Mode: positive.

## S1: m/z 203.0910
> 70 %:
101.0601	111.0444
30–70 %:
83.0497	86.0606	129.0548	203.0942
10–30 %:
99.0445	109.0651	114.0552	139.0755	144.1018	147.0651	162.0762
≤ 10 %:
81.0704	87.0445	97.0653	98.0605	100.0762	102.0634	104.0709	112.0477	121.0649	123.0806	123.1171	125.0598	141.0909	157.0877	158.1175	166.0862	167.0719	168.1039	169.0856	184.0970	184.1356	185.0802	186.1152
Mass differences fit CH2O2 + H2O to 139.0755. Low-mass fragments fit 129.0548 C6H9O3+, 125.0598 C7H9O2+, 123.0806 C8H11O+, 111.0444 C6H7O2+, 109.0651 C7H9O+, 101.0601 C5H9O2+, 99.0445 C5H7O2+, 98.0605 C5H8NO+, 97.0653 C6H9O+, 87.0445 C4H7O2+, 86.0606 C4H8NO+, 83.0497 C5H7O+, 81.0704 C6H9+. It comes off at 0.9 min.

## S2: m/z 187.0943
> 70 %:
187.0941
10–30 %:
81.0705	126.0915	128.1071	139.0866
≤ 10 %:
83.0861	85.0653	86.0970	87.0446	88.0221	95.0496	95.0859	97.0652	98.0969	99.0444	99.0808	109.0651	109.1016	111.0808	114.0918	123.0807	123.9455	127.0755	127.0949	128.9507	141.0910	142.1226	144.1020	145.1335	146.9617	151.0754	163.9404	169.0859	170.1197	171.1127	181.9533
Low-mass fragments fit 114.0918 C6H12NO+. It comes off at 0.8 min.

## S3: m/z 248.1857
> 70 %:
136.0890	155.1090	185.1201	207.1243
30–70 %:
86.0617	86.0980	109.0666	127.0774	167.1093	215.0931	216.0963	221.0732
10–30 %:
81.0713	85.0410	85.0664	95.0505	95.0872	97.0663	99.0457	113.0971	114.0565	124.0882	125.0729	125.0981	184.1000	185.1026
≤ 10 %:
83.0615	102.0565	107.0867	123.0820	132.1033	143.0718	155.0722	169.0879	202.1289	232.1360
Tentative composition C12H26NO4+. This scan alone may not settle the call. Some main peaks are unassigned, so the spectrum may be mixed. It comes off at 0.8 min.

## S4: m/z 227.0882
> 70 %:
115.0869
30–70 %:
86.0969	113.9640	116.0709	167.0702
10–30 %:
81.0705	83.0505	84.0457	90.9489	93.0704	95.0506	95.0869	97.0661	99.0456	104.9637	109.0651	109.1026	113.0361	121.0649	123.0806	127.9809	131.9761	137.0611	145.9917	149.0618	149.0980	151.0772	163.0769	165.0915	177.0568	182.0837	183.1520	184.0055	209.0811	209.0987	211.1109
Low-mass fragments fit 81.0705 C6H9+. It comes off at 0.7 min.

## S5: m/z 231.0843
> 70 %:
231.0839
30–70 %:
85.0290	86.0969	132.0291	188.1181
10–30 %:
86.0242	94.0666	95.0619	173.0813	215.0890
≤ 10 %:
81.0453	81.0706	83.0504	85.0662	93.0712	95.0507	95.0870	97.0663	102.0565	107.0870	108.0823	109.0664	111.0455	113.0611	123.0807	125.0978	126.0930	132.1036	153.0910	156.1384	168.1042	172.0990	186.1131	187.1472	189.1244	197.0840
Low-mass fragments fit 86.0242 C3H4NO2+, 81.0706 C6H9+, 81.0453 C4H5N2+. It comes off at 0.7 min.

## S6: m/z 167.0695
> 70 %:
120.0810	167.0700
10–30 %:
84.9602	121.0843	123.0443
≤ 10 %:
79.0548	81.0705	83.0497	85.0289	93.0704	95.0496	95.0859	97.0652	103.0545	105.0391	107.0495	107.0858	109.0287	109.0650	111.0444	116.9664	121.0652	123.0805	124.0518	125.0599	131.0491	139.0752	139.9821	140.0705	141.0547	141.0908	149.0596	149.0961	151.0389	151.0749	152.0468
Low-mass fragments fit 141.0547 C7H9O3+, 125.0599 C7H9O2+, 123.0805 C8H11O+, 123.0443 C7H7O2+, 111.0444 C6H7O2+, 109.0650 C7H9O+, 107.0858 C8H11+, 107.0495 C7H7O+, 95.0496 C6H7O+, 93.0704 C7H9+, 83.0497 C5H7O+, 81.0705 C6H9+. It comes off at 0.7 min.

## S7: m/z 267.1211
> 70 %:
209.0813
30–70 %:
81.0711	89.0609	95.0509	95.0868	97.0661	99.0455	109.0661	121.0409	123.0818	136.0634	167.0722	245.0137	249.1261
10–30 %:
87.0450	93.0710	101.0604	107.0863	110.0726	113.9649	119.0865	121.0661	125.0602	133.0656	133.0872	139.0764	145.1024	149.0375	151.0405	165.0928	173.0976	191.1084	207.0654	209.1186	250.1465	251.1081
Low-mass fragments fit 125.0602 C7H9O2+, 107.0863 C8H11+, 101.0604 C5H9O2+. It comes off at 0.8 min.

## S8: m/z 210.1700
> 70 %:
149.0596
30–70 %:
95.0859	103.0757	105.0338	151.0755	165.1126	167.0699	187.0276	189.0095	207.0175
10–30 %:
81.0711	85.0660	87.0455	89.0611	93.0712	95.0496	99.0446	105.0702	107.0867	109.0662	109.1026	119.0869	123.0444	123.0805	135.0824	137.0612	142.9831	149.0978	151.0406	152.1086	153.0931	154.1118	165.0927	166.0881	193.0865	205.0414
Mass differences fit C2H7N to 165.1126. Low-mass fragments fit 165.1126 C7H17O4+. It comes off at 0.8 min.

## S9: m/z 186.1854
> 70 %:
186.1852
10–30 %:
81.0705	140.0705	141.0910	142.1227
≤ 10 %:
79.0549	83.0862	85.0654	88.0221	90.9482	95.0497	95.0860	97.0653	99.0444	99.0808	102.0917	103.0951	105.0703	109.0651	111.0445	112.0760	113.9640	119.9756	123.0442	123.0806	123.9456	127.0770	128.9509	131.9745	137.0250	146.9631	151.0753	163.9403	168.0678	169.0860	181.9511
Composition C11H24NO+; not identified further. This scan alone may not settle the call. It comes off at 0.7 min.

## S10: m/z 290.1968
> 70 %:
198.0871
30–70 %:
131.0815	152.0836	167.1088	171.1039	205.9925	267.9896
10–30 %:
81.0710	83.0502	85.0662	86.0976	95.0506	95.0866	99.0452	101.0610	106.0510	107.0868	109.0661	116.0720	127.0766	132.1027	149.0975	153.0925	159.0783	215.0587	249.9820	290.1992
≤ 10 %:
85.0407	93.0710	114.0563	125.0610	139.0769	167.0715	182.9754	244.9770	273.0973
Tentative composition C14H28NO5+. This scan alone may not settle the call. It comes off at 0.9 min.

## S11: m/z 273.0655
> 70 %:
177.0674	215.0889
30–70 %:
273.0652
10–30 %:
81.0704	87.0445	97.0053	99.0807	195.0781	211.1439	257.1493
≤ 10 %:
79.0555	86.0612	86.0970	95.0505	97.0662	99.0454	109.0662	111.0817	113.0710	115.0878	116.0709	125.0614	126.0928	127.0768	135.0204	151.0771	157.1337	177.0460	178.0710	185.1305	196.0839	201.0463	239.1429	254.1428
Low-mass fragments fit 116.0709 C5H10NO2+, 113.0710 C5H9N2O+, 99.0807 C6H11O+, 87.0445 C4H7O2+, 86.0970 C5H12N+, 81.0704 C6H9+. It comes off at 0.7 min.

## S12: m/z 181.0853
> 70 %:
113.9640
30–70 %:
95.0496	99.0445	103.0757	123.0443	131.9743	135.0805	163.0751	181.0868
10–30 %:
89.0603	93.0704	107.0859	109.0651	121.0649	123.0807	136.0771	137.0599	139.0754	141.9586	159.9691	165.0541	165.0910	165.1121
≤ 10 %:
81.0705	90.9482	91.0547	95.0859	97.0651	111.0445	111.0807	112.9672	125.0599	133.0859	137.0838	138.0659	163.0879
Tentative composition C10H13O3+. Possibly formed in the source. It comes off at 0.8 min.
Peaks: 181.0868: precursor; 165.0541: C9H9O3+ loss of CH4; 163.0751: C10H11O2+ loss of H2O; 139.0754: C8H11O2+ loss of C2H2O; 137.0599: C8H9O2+ loss of C2H4O; 135.0805: C9H11O+ loss of CH2O2; 125.0599: C7H9O2+ loss of C3H4O; 123.0807: C8H11O+ loss of C2H2O2; 123.0443: C7H7O2+ loss of C3H6O; 121.0649: C8H9O+ loss of C2H4O2; 111.0807: C7H11O+ loss of C3H2O2; 111.0445: C6H7O2+ loss of C4H6O; 109.0651: C7H9O+ loss of C3H4O2; 107.0859: C8H11+ loss of C2H2O3; 99.0445: C5H7O2+ loss of C5H6O; 97.0651: C6H9O+ loss of C4H4O2; 95.0859: C7H11+ loss of C3H2O3; 95.0496: C6H7O+ loss of C4H6O2; 93.0704: C7H9+ loss of C3H4O3; 91.0547: C7H7+ loss of C3H6O3; 89.0603: C4H9O2+ loss of C6H4O; 81.0705: C6H9+

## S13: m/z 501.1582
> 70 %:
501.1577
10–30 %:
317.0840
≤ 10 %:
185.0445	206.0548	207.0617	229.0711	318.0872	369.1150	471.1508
[M+Na]+ of C20H30O13; a weak lead is COc1cc(OC)c(OC2OC(COC3OCC(O)(CO)C3O)C(O)C(O)C2O)c(OC)c1 or something close to it. It comes off at 0.7 min.
Peaks: 501.1577: precursor; 369.1150: C15H22NaO9+; 317.0840: C11H18NaO9+; 229.0711: C10H13O6+; 206.0548: C9H11NaO4+•; 185.0445: C8H9O5+

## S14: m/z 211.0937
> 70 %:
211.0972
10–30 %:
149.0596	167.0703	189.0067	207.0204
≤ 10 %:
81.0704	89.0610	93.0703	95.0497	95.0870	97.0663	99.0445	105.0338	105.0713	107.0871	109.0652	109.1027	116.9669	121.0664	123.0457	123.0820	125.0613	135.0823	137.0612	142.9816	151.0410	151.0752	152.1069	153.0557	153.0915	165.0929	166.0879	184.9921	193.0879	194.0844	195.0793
Low-mass fragments fit 99.0445 C5H7O2+, 81.0704 C6H9+. It comes off at 0.7 min.

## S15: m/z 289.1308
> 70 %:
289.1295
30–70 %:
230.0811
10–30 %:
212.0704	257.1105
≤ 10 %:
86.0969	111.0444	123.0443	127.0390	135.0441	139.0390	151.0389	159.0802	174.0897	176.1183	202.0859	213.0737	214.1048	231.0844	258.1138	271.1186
Tentative composition C14H17N4O3+. This scan alone may not settle the call. It comes off at 0.8 min.
Peaks: 289.1295: precursor; 271.1186: C14H15N4O2+ loss of H2O; 230.0811: C13H12NO3+ loss of CH5N3; 212.0704: C13H10NO2+ loss of CH7N3O; 176.1183: C10H14N3+; 139.0390: C7H7O3+; 135.0441: C8H7O2+

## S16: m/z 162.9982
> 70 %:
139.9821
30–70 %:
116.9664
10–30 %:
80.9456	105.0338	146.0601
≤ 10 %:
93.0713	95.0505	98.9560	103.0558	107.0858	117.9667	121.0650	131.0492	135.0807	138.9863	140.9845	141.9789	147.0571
Likely inorganic or metal-containing ion. It comes off at 0.9 min.

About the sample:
Source given for the study: environmental samples
MS platform: Q Exactive
Study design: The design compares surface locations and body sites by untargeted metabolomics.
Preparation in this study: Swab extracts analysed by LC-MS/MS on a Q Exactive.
Area: passenger
Material: car surface swab
Dataset: MS Human habitat Group 3
Accession: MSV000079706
